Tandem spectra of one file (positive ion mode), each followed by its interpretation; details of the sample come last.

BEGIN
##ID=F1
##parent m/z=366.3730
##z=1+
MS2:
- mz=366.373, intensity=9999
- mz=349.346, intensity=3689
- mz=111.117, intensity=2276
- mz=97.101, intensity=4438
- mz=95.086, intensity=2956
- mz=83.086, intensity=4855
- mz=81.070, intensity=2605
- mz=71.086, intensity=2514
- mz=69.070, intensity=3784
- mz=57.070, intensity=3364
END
Ion C24H48NO+, likely [M+H]+ of C24H47NO; structure open. Likely class: Fatty Acyls. It comes off at 586 s.
Peak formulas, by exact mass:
m/z 57.070 C4H9+
m/z 69.070 C5H9+
m/z 71.086 C5H11+
m/z 81.070 C6H9+
m/z 83.086 C6H11+
m/z 95.086 C7H11+
m/z 97.101 C7H13+
m/z 111.117 C8H15+
m/z 349.346 C24H45O+ (loss of NH3)
m/z 366.373 C24H48NO+ precursor

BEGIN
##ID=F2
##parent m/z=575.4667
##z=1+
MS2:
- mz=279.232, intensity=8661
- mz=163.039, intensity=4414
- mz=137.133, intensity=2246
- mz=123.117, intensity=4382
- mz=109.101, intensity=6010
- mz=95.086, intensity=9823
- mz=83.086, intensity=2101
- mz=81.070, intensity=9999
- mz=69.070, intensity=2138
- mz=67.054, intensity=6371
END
Best ion formula, uncertain: C36H63O5+. A better scan would help confirm this. It comes off at 582 s.
Peak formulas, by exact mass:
m/z 67.054 C5H7+
m/z 69.070 C5H9+
m/z 81.070 C6H9+
m/z 83.086 C6H11+
m/z 95.086 C7H11+
m/z 109.101 C8H13+
m/z 123.117 C9H15+
m/z 137.133 C10H17+
m/z 163.039 C9H7O3+
m/z 279.232 C18H31O2+

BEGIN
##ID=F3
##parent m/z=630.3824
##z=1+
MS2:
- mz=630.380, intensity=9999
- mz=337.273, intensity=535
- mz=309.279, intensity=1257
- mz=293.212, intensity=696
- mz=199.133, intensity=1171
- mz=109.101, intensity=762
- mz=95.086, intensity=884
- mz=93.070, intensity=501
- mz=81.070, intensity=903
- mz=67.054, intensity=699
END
By mass alone: 109.101 C8H13+, 95.086 C7H11+, 93.070 C7H9+, 81.070 C6H9+, 67.054 C5H7+. Formula: undetermined. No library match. It comes off at 573 s.

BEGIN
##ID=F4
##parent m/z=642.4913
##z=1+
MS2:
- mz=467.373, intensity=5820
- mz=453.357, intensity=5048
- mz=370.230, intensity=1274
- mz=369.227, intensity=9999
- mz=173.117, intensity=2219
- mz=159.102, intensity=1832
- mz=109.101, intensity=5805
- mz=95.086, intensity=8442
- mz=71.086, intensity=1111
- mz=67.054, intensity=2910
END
Ion C36H68NO8+, likely [M+NH4]+ of C36H64O8; structure open. Likely class: Glycerolipids. It comes off at 583 s.
Peak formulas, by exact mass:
m/z 67.054 C5H7+
m/z 71.086 C5H11+
m/z 95.086 C7H11+
m/z 109.101 C8H13+
m/z 159.102 C8H15O3+
m/z 173.117 C9H17O3+
m/z 369.227 C20H33O6+
m/z 453.357 C27H49O5+ (loss of C9H19NO3)
m/z 467.373 C28H51O5+ (loss of C8H17NO3)

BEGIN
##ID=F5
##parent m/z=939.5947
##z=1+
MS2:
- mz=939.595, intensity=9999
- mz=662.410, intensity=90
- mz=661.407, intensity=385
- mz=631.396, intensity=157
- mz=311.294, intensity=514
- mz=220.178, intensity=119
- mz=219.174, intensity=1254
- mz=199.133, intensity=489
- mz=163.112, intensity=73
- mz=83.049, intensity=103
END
Tentatively CC(C)(C)c1cc(CCC(=O)OCC(CO)(COC(=O)CCc2cc(C(C)(C)C)c(O)c(C(C)(C)C)c2)COC(=O)CCc2cc(C(C)(C)C)c(O)c(C(C)(C)C)c2)cc(C(C)(C)C)c1O (C56H84O10, [M+Na]+). It comes off at 576 s.
Peak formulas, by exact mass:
m/z 83.049 C5H7O+
m/z 163.112 C11H15O+
m/z 199.133 C11H19O3+
m/z 219.174 C15H23O+
m/z 311.294 C20H39O2+
m/z 631.396 C38H56NaO6+
m/z 661.407 C39H58NaO7+
m/z 939.595 C56H84NaO10+ precursor
Structure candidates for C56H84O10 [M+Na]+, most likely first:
CC(C)(C)c1cc(CCC(=O)OCC(CO)(COC(=O)CCc2cc(C(C)(C)C)c(O)c(C(C)(C)C)c2)COC(=O)CCc2cc(C(C)(C)C)c(O)c(C(C)(C)C)c2)cc(C(C)(C)C)c1O 57%
other 43%

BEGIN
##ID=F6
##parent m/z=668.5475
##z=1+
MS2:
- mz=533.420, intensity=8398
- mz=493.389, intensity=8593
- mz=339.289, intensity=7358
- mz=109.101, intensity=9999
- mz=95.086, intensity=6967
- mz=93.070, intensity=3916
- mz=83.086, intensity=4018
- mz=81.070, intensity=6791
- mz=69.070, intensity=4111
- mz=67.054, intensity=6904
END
Best ion formula, uncertain: C39H74NO7+. It comes off at 589 s.
Peak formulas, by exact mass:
m/z 67.054 C5H7+
m/z 69.070 C5H9+
m/z 81.070 C6H9+
m/z 83.086 C6H11+
m/z 93.070 C7H9+
m/z 95.086 C7H11+
m/z 109.101 C8H13+
m/z 339.289 C21H39O3+
m/z 493.389 C30H53O5+ (loss of C9H21NO2)

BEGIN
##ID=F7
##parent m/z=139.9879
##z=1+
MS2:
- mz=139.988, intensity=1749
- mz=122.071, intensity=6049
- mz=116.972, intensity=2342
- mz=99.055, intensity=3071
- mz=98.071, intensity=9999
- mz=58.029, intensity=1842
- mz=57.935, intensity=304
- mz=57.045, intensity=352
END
Formula: undetermined. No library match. It comes off at 589 s.

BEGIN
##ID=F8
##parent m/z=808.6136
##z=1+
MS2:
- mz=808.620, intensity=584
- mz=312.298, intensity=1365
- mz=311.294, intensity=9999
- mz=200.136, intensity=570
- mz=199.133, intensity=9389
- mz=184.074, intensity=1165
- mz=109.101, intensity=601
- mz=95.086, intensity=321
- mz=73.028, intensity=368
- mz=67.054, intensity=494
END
Ion C43H86NO12+, likely [M+NH4]+ of C43H82O12; structure open. It comes off at 584 s.
Peak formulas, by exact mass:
m/z 67.054 C5H7+
m/z 109.101 C8H13+
m/z 184.074 C9H12O4+•
m/z 199.133 C11H19O3+
m/z 311.294 C20H39O2+
m/z 808.620 C43H86NO12+ precursor
Structure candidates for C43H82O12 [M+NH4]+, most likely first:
CCCCCCCCCCCCCCCCCC(=O)OCCOCCOCCOCCOCCOCCOCCOCCOC(=O)CCCCCCCC=O (in silico) 21%
other 79%

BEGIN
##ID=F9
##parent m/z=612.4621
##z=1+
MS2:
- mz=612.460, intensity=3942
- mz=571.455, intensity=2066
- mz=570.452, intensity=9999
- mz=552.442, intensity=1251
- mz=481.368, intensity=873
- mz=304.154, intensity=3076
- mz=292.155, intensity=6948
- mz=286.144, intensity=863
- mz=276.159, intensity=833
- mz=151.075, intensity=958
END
Losses from the precursor: C2H2O to 570.452, C2H4O2 to 552.442. Formula candidates: C38H62NO5+ (90% of fragment height). If C38H62NO5+: main product ions: 570.452 C36H60NO4+, 552.442 C36H58NO3+, 481.368 C32H49O3+, 304.154 C17H22NO4+, 292.155 C16H22NO4+, 286.144 C17H20NO3+, 276.159 C16H22NO3+, 151.075 C9H11O2+. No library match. It comes off at 581 s.

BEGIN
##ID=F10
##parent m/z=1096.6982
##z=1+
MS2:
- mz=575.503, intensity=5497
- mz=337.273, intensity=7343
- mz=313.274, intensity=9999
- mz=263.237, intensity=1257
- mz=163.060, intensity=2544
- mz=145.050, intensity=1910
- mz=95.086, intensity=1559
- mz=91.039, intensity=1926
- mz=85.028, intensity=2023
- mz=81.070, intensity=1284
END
By mass alone: 163.060 C6H11O5+, 145.050 C6H9O4+, 95.086 C7H11+, 91.039 C3H7O3+, 85.028 C4H5O2+, 81.070 C6H9+. Possible markers: 163.060 (hexose oxonium). Formula: undetermined. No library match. It comes off at 579 s.

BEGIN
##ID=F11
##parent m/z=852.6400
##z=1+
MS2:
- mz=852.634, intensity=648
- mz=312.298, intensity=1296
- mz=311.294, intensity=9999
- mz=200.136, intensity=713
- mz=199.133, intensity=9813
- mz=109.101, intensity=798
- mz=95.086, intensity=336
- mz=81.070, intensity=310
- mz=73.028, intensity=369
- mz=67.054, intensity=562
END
By mass alone: 109.101 C8H13+, 67.054 C5H7+. Formula: undetermined. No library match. It comes off at 581 s.

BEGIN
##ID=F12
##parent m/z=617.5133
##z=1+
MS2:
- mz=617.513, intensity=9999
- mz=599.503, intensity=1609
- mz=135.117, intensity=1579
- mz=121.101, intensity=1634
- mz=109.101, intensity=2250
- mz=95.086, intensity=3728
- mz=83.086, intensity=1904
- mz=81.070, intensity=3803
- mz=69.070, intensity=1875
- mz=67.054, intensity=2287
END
Best ion formula, uncertain: C39H69O5+. It comes off at 584 s.
Peak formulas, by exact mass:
m/z 67.054 C5H7+
m/z 69.070 C5H9+
m/z 81.070 C6H9+
m/z 83.086 C6H11+
m/z 95.086 C7H11+
m/z 109.101 C8H13+
m/z 121.101 C9H13+
m/z 135.117 C10H15+
m/z 599.503 C39H67O4+ (loss of H2O)
m/z 617.513 C39H69O5+ precursor

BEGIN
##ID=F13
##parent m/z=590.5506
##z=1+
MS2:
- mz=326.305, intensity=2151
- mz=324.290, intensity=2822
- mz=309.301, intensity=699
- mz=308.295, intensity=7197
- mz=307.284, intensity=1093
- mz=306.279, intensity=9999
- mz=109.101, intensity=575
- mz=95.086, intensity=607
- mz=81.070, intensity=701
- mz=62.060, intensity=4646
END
Ion C38H72NO3+, likely [M+H]+ of C38H71NO3; structure open. It comes off at 573 s.
Peak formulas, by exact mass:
m/z 62.060 C2H8NO+
m/z 81.070 C6H9+
m/z 95.086 C7H11+
m/z 109.101 C8H13+
m/z 306.279 C20H36NO+
m/z 308.295 C20H38NO+
m/z 324.290 C20H38NO2+
m/z 326.305 C20H40NO2+

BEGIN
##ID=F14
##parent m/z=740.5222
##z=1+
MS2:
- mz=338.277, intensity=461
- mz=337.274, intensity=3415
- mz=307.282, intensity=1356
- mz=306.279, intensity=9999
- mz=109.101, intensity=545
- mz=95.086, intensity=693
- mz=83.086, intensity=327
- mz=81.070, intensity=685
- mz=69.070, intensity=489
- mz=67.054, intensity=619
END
Ion C41H75NO8P+, likely [M+H]+ of C41H74NO8P; structure open. Likely class: Glycerophospholipids. It comes off at 585 s.
Peak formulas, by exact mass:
m/z 67.054 C5H7+
m/z 69.070 C5H9+
m/z 81.070 C6H9+
m/z 95.086 C7H11+
m/z 109.101 C8H13+
m/z 306.279 C20H36NO+
m/z 337.274 C21H37O3+
Structure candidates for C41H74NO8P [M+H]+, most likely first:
LNAPE 18:2/N-18:2, CCCCCC=CCC=CCCCCCCCC(=O)NCCOP(=O)(O)OCC(O)COC(=O)CCCCCCCC=CCC=CCCCCC 30%
other 70%

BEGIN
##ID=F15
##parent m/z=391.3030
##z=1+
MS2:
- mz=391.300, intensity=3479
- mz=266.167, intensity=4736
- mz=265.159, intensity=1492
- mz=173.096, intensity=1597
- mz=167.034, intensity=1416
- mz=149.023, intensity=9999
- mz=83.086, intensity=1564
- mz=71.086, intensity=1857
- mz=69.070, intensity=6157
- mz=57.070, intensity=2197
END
By mass alone: 83.086 C6H11+, 71.086 C5H11+, 69.070 C5H9+, 57.070 C4H9+. Formula: undetermined. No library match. It comes off at 580 s.

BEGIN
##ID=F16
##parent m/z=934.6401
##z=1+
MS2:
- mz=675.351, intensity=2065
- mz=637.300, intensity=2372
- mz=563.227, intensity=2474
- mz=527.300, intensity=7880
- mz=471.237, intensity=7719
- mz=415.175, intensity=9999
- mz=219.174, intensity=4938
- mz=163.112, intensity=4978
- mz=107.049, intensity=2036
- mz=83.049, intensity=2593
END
[M+NH4]+ of C56H84O10, probably CC(C)(C)c1cc(CCC(=O)OCC(CO)(COC(=O)CCc2cc(C(C)(C)C)c(O)c(C(C)(C)C)c2)COC(=O)CCc2cc(C(C)(C)C)c(O)c(C(C)(C)C)c2)cc(C(C)(C)C)c1O. It comes off at 575 s.
Peak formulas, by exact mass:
m/z 83.049 C5H7O+
m/z 107.049 C7H7O+ hydroxybenzyl
m/z 163.112 C11H15O+
m/z 219.174 C15H23O+ from *Cc1cc(C(C)(C)C)c(O)c(C(C)(C)C)c1
m/z 415.175 C23H27O7+
m/z 471.237 C27H35O7+
m/z 527.300 C31H43O7+
m/z 637.300 C36H45O10+
Structure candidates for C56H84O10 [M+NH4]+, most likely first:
CC(C)(C)c1cc(CCC(=O)OCC(CO)(COC(=O)CCc2cc(C(C)(C)C)c(O)c(C(C)(C)C)c2)COC(=O)CCc2cc(C(C)(C)C)c(O)c(C(C)(C)C)c2)cc(C(C)(C)C)c1O 75%
other 25%

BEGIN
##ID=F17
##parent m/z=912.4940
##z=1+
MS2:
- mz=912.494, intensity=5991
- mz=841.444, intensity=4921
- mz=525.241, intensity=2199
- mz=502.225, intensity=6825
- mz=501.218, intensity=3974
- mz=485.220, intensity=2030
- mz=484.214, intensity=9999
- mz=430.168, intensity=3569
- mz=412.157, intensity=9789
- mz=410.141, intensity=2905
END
Formula: undetermined. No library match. It comes off at 585 s.

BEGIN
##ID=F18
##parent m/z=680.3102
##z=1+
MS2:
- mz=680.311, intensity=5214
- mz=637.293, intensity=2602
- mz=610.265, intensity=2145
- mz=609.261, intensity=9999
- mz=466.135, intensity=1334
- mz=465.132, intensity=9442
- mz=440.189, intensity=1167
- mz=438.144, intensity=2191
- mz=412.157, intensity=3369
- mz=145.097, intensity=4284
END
By mass alone: 145.097 C6H13N2O2+. Formula: undetermined. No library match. It comes off at 589 s.

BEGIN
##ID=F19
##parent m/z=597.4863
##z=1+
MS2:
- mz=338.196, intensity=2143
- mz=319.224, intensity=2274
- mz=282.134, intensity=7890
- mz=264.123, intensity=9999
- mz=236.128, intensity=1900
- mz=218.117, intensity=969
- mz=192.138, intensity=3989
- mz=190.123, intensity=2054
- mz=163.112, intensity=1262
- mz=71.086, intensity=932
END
By mass alone: 163.112 C11H15O+, 71.086 C5H11+. Formula: undetermined. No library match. It comes off at 584 s.

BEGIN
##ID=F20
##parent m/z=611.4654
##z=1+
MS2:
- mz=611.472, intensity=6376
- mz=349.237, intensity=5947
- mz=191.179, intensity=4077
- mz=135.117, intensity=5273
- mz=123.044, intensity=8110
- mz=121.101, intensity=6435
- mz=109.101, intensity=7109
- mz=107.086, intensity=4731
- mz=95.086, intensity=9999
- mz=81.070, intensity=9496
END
Formula candidates: C39H63O5+ (100% of fragment height). If C39H63O5+: main product ions: 349.237 C21H33O4+, 191.179 C14H23+, 135.117 C10H15+, 123.044 C7H7O2+, 121.101 C9H13+, 109.101 C8H13+, 107.086 C8H11+, 95.086 C7H11+, 81.070 C6H9+. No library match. It comes off at 588 s.

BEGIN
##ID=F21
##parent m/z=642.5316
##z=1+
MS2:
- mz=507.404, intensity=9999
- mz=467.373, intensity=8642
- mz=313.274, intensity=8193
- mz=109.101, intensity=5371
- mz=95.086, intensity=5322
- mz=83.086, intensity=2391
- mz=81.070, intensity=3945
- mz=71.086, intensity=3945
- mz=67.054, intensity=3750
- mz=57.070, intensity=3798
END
Ion C37H72NO7+, likely [M+NH4]+ of C37H68O7; structure open. It comes off at 588 s.
Peak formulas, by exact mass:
m/z 57.070 C4H9+
m/z 67.054 C5H7+
m/z 71.086 C5H11+
m/z 81.070 C6H9+
m/z 83.086 C6H11+
m/z 95.086 C7H11+
m/z 109.101 C8H13+
m/z 313.274 C19H37O3+
m/z 467.373 C28H51O5+ (loss of C9H21NO2)

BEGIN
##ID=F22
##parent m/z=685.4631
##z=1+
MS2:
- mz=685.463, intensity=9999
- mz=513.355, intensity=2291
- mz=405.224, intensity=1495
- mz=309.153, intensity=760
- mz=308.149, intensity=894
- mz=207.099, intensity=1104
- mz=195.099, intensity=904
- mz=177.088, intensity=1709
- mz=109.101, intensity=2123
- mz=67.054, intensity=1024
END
Best ion formula, uncertain: C39H66NaO8+. It comes off at 576 s.
Peak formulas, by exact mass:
m/z 67.054 C5H7+
m/z 109.101 C8H13+
m/z 177.088 C9H14NaO2+
m/z 195.099 C9H16NaO3+
m/z 207.099 C10H16NaO3+
m/z 405.224 C21H34NaO6+
m/z 513.355 C30H50NaO5+ (loss of C9H16O3)
m/z 685.463 C39H66NaO8+ precursor

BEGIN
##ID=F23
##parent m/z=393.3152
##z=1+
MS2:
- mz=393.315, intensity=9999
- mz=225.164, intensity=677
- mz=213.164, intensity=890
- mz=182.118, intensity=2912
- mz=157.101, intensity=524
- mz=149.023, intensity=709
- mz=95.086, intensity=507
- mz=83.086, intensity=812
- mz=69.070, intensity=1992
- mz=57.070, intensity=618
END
Ion C28H41O+, likely [M+H]+ of C28H40O; structure open. It comes off at 576 s.
Peak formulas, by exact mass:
m/z 57.070 C4H9+
m/z 69.070 C5H9+
m/z 83.086 C6H11+
m/z 95.086 C7H11+
m/z 157.101 C12H13+
m/z 213.164 C16H21+ (loss of C12H20O)
m/z 225.164 C17H21+ (loss of C11H20O)
m/z 393.315 C28H41O+ precursor
Structure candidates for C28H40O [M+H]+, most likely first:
Ergosta-4,6,8(14),22-tetraen-3-one, CC(C)C(C)C=CC(C)C1CCC2=C3C=CC4=CC(=O)CCC4(C)C3CCC21C 39%
other 61%

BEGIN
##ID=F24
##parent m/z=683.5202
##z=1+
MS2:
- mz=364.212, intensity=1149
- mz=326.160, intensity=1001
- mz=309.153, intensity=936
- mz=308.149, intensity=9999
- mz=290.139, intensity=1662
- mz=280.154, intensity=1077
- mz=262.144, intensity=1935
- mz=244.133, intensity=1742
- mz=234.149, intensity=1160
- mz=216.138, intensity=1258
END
Best ion formula, uncertain: C38H71N2O8+. It comes off at 581 s.
Peak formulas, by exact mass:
m/z 216.138 C14H18NO+
m/z 234.149 C14H20NO2+
m/z 244.133 C15H18NO2+
m/z 262.144 C15H20NO3+
m/z 280.154 C15H22NO4+
m/z 290.139 C16H20NO4+
m/z 308.149 C16H22NO5+
m/z 326.160 C16H24NO6+
m/z 364.212 C20H30NO5+

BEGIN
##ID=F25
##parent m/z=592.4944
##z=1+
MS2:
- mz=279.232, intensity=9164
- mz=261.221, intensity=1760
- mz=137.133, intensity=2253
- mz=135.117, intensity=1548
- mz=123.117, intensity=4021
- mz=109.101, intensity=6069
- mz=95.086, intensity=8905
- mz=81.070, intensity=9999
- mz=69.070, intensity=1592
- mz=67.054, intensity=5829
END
Ion C36H66NO5+, likely [M+NH4]+ of C36H62O5; structure open. It comes off at 581 s.
Peak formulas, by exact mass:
m/z 67.054 C5H7+
m/z 69.070 C5H9+
m/z 81.070 C6H9+
m/z 95.086 C7H11+
m/z 109.101 C8H13+
m/z 123.117 C9H15+
m/z 135.117 C10H15+
m/z 137.133 C10H17+
m/z 261.221 C18H29O+
m/z 279.232 C18H31O2+

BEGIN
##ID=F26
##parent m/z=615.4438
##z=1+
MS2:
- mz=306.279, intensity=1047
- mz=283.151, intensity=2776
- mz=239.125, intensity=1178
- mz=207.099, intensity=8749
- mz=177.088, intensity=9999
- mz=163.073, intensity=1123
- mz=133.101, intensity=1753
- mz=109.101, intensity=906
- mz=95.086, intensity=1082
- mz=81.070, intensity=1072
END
Best ion formula, uncertain: C30H59N6O7+. It comes off at 577 s.
Peak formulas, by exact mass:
m/z 81.070 C6H9+
m/z 95.086 C7H11+
m/z 109.101 C8H13+
m/z 133.101 C10H13+
m/z 163.073 C6H7N6+
m/z 177.088 C7H9N6+
m/z 207.099 C8H11N6O+
m/z 239.125 C9H15N6O2+
m/z 283.151 C11H19N6O3+
m/z 306.279 C20H36NO+

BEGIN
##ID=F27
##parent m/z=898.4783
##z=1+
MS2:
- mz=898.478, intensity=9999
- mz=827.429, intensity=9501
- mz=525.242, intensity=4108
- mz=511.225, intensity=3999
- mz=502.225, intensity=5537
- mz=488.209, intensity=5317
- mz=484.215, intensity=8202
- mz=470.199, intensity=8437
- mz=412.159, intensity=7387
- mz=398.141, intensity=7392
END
Formula: undetermined. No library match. It comes off at 586 s.

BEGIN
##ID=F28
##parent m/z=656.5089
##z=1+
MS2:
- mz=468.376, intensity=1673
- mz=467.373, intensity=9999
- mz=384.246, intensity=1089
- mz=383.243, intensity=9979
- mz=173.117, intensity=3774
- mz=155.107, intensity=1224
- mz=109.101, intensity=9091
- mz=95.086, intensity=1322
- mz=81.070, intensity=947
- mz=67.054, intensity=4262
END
Best ion formula, uncertain: C37H70NO8+. It comes off at 588 s.
Peak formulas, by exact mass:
m/z 67.054 C5H7+
m/z 81.070 C6H9+
m/z 95.086 C7H11+
m/z 109.101 C8H13+
m/z 155.107 C9H15O2+
m/z 173.117 C9H17O3+
m/z 383.243 C21H35O6+
m/z 467.373 C28H51O5+ (loss of C9H19NO3)

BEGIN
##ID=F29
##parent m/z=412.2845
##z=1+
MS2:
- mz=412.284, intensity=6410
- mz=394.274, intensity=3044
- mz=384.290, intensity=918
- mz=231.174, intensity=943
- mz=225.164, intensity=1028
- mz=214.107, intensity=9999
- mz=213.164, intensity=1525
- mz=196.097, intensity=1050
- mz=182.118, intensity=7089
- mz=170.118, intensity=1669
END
Composition C26H38NO3+; not identified further. Likely class: Prenol lipids. It comes off at 579 s.
Peak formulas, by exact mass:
m/z 170.118 C9H16NO2+
m/z 182.118 C10H16NO2+
m/z 196.097 C10H14NO3+
m/z 213.164 C16H21+ (loss of C10H17NO3)
m/z 225.164 C17H21+ (loss of C9H17NO3)
m/z 231.174 C16H23O+ (loss of C10H15NO2)
m/z 384.290 C25H38NO2+ (loss of CO)
m/z 394.274 C26H36NO2+ (loss of H2O)
m/z 412.284 C26H38NO3+ precursor

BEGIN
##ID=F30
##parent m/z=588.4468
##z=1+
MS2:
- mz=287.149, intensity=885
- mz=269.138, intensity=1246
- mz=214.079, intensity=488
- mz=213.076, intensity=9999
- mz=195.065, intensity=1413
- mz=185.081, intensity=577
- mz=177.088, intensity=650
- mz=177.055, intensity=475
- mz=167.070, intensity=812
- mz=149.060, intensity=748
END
Ion C32H62NO8+, likely [M+NH4]+ of C32H58O8; structure open. Likely class: Carboxylic acids and derivatives. It comes off at 574 s.
Peak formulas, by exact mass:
m/z 149.060 C9H9O2+
m/z 167.070 C9H11O3+
m/z 177.055 C10H9O3+
m/z 185.081 C9H13O4+
m/z 195.065 C10H11O4+
m/z 213.076 C10H13O5+
m/z 269.138 C14H21O5+
m/z 287.149 C14H23O6+
Structure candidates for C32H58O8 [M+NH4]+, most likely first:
tris(2-ethylhexyl) 2-acetyloxypropane-1,2,3-tricarboxylate, CCCCC(CC)COC(=O)CC(CC(=O)OCC(CC)CCCC)(OC(C)=O)C(=O)OCC(CC)CCCC 27%
other 73%

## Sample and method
Mass spectrometer: Q Exactive
Run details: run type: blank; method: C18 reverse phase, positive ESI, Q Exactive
Dataset: Chemical and Genetic Fungal Diversity
Accession: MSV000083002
